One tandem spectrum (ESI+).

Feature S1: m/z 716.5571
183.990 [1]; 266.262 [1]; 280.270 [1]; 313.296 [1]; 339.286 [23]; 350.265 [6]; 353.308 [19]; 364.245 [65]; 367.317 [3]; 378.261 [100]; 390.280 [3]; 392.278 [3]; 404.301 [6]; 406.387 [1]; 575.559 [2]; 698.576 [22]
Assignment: Ion formula probably C40H79NO7P+. It comes off at 59.1 min.

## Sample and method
Sample origin: Homo sapiens
Instrument: LTQ Orbitrap Velos
Preparation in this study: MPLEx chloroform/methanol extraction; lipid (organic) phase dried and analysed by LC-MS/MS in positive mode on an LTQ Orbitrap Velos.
Method: lipidomics, positive mode
Material: Calu-3 2B4 cells
Time: 3 hours
Treatment: MERS-CoV expressing RFP infection
Dataset: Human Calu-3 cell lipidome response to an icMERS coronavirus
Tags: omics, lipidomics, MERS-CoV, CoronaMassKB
